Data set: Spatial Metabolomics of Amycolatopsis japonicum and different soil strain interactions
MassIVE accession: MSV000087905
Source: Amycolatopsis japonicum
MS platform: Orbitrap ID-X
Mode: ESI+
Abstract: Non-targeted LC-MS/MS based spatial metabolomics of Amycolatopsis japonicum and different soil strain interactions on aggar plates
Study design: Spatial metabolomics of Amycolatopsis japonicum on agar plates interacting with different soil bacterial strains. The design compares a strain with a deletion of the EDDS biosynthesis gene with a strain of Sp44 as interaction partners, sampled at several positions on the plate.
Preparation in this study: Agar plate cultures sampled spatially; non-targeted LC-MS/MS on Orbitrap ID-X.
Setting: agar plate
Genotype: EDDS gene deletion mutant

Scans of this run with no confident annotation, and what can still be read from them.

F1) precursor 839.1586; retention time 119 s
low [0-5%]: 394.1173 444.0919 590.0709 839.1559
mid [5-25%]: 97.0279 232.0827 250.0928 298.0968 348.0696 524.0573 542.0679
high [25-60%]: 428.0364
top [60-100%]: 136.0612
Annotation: Fragments with one fitting formula: 136.0612 C5H6N5+, 97.0279 C5H5O2+. Often a marker: 136.0612 (protonated adenine); isomers are possible.

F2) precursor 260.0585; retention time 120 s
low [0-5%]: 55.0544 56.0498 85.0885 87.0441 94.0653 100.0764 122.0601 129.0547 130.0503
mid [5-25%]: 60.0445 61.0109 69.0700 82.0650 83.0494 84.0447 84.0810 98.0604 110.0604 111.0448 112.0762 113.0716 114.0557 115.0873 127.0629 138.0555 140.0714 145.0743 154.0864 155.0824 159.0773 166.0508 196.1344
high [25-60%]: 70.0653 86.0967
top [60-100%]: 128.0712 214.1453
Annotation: Ion C10H14NO5S+, likely [M+H]+ of C10H13NO5S; structure open. A better scan would help confirm this.
Annotated peaks: 154.0864 C8H12NO2+; 138.0555 C7H8NO2+; 130.0503 C5H8NO3+; 129.0547 C6H9O3+; 128.0712 C6H10NO2+; 122.0601 C7H8NO+; 112.0762 C6H10NO+; 111.0448 C6H7O2+; 110.0604 C6H8NO+; 98.0604 C5H8NO+; 94.0653 C6H8N+; 87.0441 C4H7O2+; 84.0810 C5H10N+; 84.0447 C4H6NO+; 83.0494 C5H7O+; 82.0650 C5H8N+; 70.0653 C4H8N+; 69.0700 C5H9+; 61.0109 C2H5S+; 60.0445 C2H6NO+; 56.0498 C3H6N+; 55.0544 C4H7+

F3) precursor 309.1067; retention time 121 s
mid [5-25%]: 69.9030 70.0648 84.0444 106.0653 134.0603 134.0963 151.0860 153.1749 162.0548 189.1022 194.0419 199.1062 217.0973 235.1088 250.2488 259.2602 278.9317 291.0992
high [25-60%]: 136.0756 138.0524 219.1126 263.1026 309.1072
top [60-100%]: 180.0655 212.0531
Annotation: Best ion formula, uncertain: C14H17N2O6+.
Annotated peaks: 309.1072 precursor; 263.1026 C13H15N2O4+ (CH2O2 lost); 219.1126 C12H15N2O2+ (C2H2O4 lost); 217.0973 C12H13N2O2+ (C2H4O4 lost); 189.1022 C11H13N2O+; 180.0655 C9H10NO3+; 162.0548 C9H8NO2+; 151.0860 C8H11N2O+; 136.0756 C8H10NO+; 134.0963 C9H12N+; 134.0603 C8H8NO+; 106.0653 C7H8N+; 84.0444 C4H6NO+; 70.0648 C4H8N+

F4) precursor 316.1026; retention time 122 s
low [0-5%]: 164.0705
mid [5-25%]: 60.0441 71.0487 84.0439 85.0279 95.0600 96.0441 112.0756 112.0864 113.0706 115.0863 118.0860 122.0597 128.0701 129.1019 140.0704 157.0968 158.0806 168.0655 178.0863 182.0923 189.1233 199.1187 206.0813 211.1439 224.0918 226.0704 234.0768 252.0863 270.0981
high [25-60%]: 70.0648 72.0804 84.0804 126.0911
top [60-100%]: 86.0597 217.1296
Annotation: Ion C13H18NO8+, likely [M+H]+ of C13H17NO8; structure open. A better scan would help confirm this.
Annotated peaks: 252.0863 C12H14NO5+ (CH2O2 + H2O lost); 226.0704 C10H12NO5+ (C3H6O3 lost); 224.0918 C11H14NO4+ (C2H4O4 lost); 206.0813 C11H12NO3+; 178.0863 C10H12NO2+; 168.0655 C8H10NO3+; 164.0705 C9H10NO2+; 158.0806 C7H12NO3+; 140.0704 C7H10NO2+; 128.0701 C6H10NO2+; 126.0911 C7H12NO+; 122.0597 C7H8NO+; 118.0860 C5H12NO2+; 112.0756 C6H10NO+; 96.0441 C5H6NO+; 86.0597 C4H8NO+; 85.0279 C4H5O2+; 84.0804 C5H10N+; 84.0439 C4H6NO+; 72.0804 C4H10N+; 71.0487 C4H7O+; 70.0648 C4H8N+; 60.0441 C2H6NO+

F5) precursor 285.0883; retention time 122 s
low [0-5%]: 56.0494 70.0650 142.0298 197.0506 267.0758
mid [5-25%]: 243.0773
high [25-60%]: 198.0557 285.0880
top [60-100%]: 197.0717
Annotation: [M+Na]+ of C10H18N2O4S; best candidate, uncertain: 2-acetamido-4-(2-acetamidoethylsulfanyl)butanoic acid, CC(=O)NCCSCCC(NC(C)=O)C(=O)O. Likely class: Carboxylic acids and derivatives. Another ion of the same compound would help confirm this.
Annotated peaks: 285.0880 precursor; 243.0773 C8H16N2NaO3S+ (C2H2O lost); 198.0557 C7H13NNaO2S+ (C3H5NO2 lost); 197.0717 C7H14N2NaOS+ (C3H4O3 lost); 142.0298 C4H9NNaOS+

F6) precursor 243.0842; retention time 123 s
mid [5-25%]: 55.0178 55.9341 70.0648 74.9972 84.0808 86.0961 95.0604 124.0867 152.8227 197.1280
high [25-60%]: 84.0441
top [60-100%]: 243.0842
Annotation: Fragments with one fitting formula: 124.0867 C6H10N3+, 95.0604 C5H7N2+, 84.0808 C5H10N+, 84.0441 C4H6NO+, 70.0648 C4H8N+, 55.0178 C3H3O+. Often a marker: 84.0808 (lysine or pipecolate immonium), 84.0441 (glutamate or glutamine fragment), 70.0648 (proline immonium); isomers are possible.

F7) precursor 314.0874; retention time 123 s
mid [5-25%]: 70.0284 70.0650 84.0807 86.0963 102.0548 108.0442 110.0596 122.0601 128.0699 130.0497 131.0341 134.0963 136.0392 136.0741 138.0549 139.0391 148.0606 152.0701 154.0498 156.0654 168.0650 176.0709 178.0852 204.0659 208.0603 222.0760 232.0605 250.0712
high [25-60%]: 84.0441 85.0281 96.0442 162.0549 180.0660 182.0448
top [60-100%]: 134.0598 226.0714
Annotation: Ion C13H16NO8+, likely [M+H]+ of C13H15NO8; structure open.
Annotated peaks: 250.0712 C12H12NO5+ (CH2O2 + H2O lost); 232.0605 C12H10NO4+ (CH6O4 lost); 226.0714 C10H12NO5+ (C3H4O3 lost); 222.0760 C11H12NO4+ (C2H4O4 lost); 208.0603 C10H10NO4+; 204.0659 C11H10NO3+; 182.0448 C8H8NO4+; 180.0660 C9H10NO3+; 178.0852 C10H12NO2+; 176.0709 C10H10NO2+; 168.0650 C8H10NO3+; 162.0549 C9H8NO2+; 156.0654 C7H10NO3+; 154.0498 C7H8NO3+; 152.0701 C8H10NO2+; 148.0606 C5H10NO4+; 139.0391 C7H7O3+; 138.0549 C7H8NO2+; 136.0392 C7H6NO2+; 134.0963 C9H12N+; 134.0598 C8H8NO+; 131.0341 C5H7O4+; 130.0497 C5H8NO3+; 128.0699 C6H10NO2+; 122.0601 C7H8NO+; 110.0596 C6H8NO+; 108.0442 C6H6NO+; 102.0548 C4H8NO2+; 96.0442 C5H6NO+; 86.0963 C5H12N+; 85.0281 C4H5O2+; 84.0807 C5H10N+; 84.0441 C4H6NO+; 70.0650 C4H8N+; 70.0284 C3H4NO+

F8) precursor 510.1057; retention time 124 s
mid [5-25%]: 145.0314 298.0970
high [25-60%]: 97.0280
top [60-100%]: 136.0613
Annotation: Ion C16H25N5O10PS+, likely [M+H]+ of C16H24N5O10PS; structure open.
Ranked candidates for C16H24N5O10PS [M+H]+: CSCC1OC(n2cnc3c(=N)n(C4OC(COP(=O)(O)O)C(O)C4O)cnc32)C(O)C1O (in silico) 0.11; none of these 0.89
Annotated peaks: 145.0314 C6H9O2S+; 136.0613 C5H6N5+; 97.0280 C5H5O2+

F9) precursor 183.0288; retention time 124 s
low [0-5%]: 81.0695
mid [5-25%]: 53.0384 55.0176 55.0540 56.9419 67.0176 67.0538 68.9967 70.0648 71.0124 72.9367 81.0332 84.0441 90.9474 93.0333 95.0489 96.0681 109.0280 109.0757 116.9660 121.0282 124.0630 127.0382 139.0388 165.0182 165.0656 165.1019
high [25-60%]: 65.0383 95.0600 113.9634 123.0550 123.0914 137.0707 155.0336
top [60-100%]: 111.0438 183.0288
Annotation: Mass differences fit H2O to 165.0182, CO to 155.0336, CO2 to 139.0388, C2H2O3 to 109.0280. Fragments with one fitting formula: 155.0336 C7H7O4+, 139.0388 C7H7O3+, 111.0438 C6H7O2+, 109.0280 C6H5O2+, 95.0489 C6H7O+, 93.0333 C6H5O+, 81.0332 C5H5O+, 71.0124 C3H3O2+, 67.0176 C4H3O+, 65.0383 C5H5+, 55.0176 C3H3O+, 53.0384 C4H5+.

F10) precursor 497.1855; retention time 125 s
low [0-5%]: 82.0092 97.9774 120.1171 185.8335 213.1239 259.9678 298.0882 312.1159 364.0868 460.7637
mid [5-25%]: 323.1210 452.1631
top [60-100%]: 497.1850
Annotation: Ion C19H30N4NaO10+, likely [M+Na]+ of C19H30N4O10; structure open. Another ion of the same compound would help confirm this.
Annotated peaks: 497.1850 precursor; 452.1631 C18H27N3NaO9+ (CH3NO lost); 364.0868 C14H17N2NaO8+•; 323.1210 C13H20N2NaO6+; 312.1159 C11H19N3NaO6+; 213.1239 C13H18NaO+

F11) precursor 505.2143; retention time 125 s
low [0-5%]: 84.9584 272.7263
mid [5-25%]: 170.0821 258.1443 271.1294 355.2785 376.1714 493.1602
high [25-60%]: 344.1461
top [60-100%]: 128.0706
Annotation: Best ion formula, uncertain: C20H33N4O11+.
Annotated peaks: 376.1714 C15H26N3O8+; 258.1443 C11H20N3O4+; 128.0706 C6H10NO2+

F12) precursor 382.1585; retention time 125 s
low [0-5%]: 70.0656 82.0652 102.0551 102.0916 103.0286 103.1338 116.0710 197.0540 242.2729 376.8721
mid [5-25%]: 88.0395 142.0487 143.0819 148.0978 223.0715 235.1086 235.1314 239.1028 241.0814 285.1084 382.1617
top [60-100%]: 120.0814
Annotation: Ion C15H25N3NaO7+, likely [M+Na]+ of C15H25N3O7; structure open. Likely class: Carboxylic acids and derivatives. A better scan would help confirm this.
Annotated peaks: 382.1617 precursor; 285.1084 C12H17N2O6+ (C3H8NNaO lost); 241.0814 C10H13N2O5+; 235.1314 C14H19O3+; 142.0487 C6H8NO3+; 120.0814 C8H10N+; 116.0710 C5H10NO2+; 102.0551 C4H8NO2+; 88.0395 C3H6NO2+; 82.0652 C5H8N+

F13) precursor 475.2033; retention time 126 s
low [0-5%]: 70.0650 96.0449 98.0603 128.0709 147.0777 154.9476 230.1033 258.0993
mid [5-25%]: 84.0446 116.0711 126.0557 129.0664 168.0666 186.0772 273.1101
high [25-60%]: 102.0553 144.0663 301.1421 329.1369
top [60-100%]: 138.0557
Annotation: The ion is C19H31N4O10+.

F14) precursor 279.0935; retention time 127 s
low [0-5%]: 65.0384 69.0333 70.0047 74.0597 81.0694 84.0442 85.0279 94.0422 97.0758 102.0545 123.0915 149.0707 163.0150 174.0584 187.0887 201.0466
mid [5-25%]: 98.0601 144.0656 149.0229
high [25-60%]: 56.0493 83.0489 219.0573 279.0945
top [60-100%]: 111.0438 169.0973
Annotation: The ion is C18H16OP+. A better scan would help confirm this. Much of the strong signal is not assigned to this ion.

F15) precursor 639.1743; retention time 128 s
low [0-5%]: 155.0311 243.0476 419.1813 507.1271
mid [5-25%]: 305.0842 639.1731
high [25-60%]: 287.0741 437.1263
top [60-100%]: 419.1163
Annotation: Ion C23H36NaO19+, likely [M+Na]+ of C23H36O19; structure open.
Annotated peaks: 639.1731 precursor; 305.0842 C10H18NaO9+; 287.0741 C10H16NaO8+
